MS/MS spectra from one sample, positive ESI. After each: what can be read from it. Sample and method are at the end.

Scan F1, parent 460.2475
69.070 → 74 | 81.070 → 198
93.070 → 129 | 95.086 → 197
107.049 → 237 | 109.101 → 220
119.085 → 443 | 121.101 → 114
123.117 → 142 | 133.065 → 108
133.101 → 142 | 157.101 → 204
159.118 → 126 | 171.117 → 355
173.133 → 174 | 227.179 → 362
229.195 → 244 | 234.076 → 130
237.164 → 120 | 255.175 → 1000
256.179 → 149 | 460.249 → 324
C29H34NO4+; most likely C29H33NO4 as [M+H]+. No structure assigned. Observed at 10 s.
Annotated peaks: 460.249: precursor; 255.175: C18H23O+; 237.164: C18H21+; 234.076: C12H12NO4+; 229.195: C17H25+; 227.179: C17H23+; 173.133: C13H17+; 171.117: C13H15+; 159.118: C12H15+; 157.101: C12H13+; 133.101: C10H13+; 133.065: C9H9O+; 123.117: C9H15+; 121.101: C9H13+; 119.085: C9H11+; 109.101: C8H13+; 107.049: C7H7O+; 95.086: C7H11+; 93.070: C7H9+; 81.070: C6H9+; 69.070: C5H9+
Possible structures for C29H33NO4 [M+H]+ (probability): Hirsutellone D, CC=CC1C=CC2C3CC(C)CCC3C3Oc4ccc(cc4)CC4C(=O)NC(=O)C4C(=O)C1C23, p=0.04; Xenoacremone G, C=CC1C=CC2C3CC(C)CC(C)C3C3Oc4ccc(cc4)CC4(O)C=C(C(=O)N4)C(=O)C1C23, p=0.04; C=CC1C=C(C)C2C3CC(C)CCC3C3Oc4ccc(cc4)CC4(O)C=C(C(=O)N4)C(=O)C1C32, p=0.03; none of these, p=0.89

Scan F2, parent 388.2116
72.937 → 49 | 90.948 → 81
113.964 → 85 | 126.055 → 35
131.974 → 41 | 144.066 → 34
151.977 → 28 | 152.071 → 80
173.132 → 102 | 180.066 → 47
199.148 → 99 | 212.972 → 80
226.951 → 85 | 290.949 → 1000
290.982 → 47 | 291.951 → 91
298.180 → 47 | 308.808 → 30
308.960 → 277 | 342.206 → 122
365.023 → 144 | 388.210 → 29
Ion formula C22H30NO5+; adduct and structure open. This scan alone may not settle the call. Some main peaks are unassigned, so the spectrum may be mixed. Observed at 13 s.

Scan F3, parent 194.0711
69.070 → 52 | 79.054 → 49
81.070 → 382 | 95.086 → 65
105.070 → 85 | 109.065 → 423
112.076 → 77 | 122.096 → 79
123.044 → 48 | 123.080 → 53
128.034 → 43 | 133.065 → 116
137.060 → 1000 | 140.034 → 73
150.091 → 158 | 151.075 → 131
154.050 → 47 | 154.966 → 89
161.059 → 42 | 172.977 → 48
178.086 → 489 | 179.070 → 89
Not annotated. Observed at 19 s.

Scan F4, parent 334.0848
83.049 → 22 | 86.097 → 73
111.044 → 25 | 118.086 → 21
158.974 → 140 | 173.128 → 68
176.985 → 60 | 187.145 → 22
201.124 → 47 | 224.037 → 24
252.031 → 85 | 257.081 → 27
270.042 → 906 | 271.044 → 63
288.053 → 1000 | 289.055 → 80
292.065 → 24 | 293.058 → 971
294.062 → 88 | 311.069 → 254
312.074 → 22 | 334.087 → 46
Low-mass fragments fit 86.097 C5H12N+. Observed at 29 s.

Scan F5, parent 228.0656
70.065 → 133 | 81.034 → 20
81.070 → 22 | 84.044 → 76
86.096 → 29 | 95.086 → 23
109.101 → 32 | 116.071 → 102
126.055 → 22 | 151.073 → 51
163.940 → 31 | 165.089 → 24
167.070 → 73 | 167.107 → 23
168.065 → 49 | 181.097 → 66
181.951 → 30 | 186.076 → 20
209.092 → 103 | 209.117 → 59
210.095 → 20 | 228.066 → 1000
Low-mass fragments fit 81.034 C5H5O+, 70.065 C4H8N+. Possible markers: 70.065 (proline immonium). Observed at 30 s.

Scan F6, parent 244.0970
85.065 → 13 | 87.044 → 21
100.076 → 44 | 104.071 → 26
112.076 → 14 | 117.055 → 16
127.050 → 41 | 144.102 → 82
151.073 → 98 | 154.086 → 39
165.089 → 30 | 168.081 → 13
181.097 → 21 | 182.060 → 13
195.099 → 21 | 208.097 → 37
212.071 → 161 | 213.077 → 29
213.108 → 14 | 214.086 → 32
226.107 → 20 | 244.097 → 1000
Best ion formula, uncertain: C14H14NO3+. This scan alone may not settle the call. Observed at 31 s.

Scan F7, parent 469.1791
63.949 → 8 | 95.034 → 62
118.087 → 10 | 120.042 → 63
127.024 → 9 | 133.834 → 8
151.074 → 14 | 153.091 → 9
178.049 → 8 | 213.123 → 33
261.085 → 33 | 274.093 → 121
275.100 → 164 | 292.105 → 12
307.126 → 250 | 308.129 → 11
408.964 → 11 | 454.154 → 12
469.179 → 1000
C19H30N2NaO10+; most likely C19H30N2O10 as [M+Na]+. No structure assigned. Another ion of the same compound would help confirm this. Observed at 32 s.
Annotated peaks: 469.179: precursor; 307.126: C13H20N2NaO5+; 275.100: C12H16N2NaO4+; 274.093: C11H16NO7+; 261.085: C11H14N2NaO4+; 213.123: C10H17N2O3+; 151.074: C7H12NaO2+; 120.042: C5H7NNaO+; 118.087: C5H12NO2+; 95.034: C2H7O4+

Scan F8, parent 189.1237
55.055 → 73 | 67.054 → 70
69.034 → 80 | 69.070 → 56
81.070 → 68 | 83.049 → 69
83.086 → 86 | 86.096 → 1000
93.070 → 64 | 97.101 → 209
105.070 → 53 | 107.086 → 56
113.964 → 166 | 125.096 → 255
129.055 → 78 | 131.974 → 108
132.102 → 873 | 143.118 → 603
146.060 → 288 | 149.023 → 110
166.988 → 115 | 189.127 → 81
[M+H]+ of C8H16N2O3; probably Gly-Leu, CC(C)CC(NC(=O)CN)C(=O)O or a near isomer. Likely class: Carboxylic acids and derivatives. Observed at 39 s.
Annotated peaks: 143.118: C7H15N2O+ (loss of CH2O2); 132.102: C6H14NO2+ (loss of C2H3NO); 129.055: C6H9O3+ (loss of C2H8N2); 97.101: C7H13+ (loss of CH4N2O3); 93.070: C7H9+ (loss of CH8N2O3); 86.096: C5H12N+; 83.086: C6H11+; 83.049: C5H7O+; 81.070: C6H9+; 69.070: C5H9+; 69.034: C4H5O+; 67.054: C5H7+; 55.055: C4H7+
Possible structures for C8H16N2O3 [M+H]+ (probability): Gly-Leu, CC(C)CC(NC(=O)CN)C(=O)O, p=0.72; none of these, p=0.28

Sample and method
Sample origin: Alternaria
Acquired on: Q Exactive
This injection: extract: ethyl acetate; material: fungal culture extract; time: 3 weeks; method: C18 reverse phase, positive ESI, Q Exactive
Study: Chemical and Genetic Fungal Diversity
